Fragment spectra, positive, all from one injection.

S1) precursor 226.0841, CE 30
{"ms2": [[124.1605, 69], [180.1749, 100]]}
Ion formula C9H17KNO3+; adduct and structure open. Another ion of the same compound would help confirm this. tR 0.5 min.

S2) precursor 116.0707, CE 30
{"ms2": [[70.0653, 100, "C4H8N+"], [74.0964, 14], [105.0547, 8], [116.0706, 17, "C5H10NO2+ (precursor)"]]}
Likely formula C5H9NO2 ([M+H]+, ion C5H10NO2+). Likely class: Carboxylic acids and derivatives. tR 0.5 min.
Chance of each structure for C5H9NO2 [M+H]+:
Proline, O=C(O)C1CCCN1 36%
Allylglycine, C=CCC(N)C(=O)O 3%
something else 61%

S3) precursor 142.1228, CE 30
{"ms2": [[70.0653, 66, "C4H8N+"], [83.0857, 81, "C6H11+"], [97.1011, 86, "C7H13+"], [113.9638, 100], [117.9362, 55]]}
Ion formula C8H16NO+; adduct and structure open. tR 0.5 min.
Chance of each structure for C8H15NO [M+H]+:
2,2,3,3-tetramethylcyclopropane-1-carboxamide, CC1(C)C(C(N)=O)C1(C)C 7%
4-ethyl-5-methylpiperidin-2-one, CCC1CC(=O)NCC1C 4%
something else 89%

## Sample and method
Organism: Arabidopsis thaliana
Acquired on: Thermo Q Exactive HF hybrid Orbitrap
Method: HILIC amide, positive mode
Material: plant tissue
Dataset: Arabidopsis Nit1 knockout metabolomics
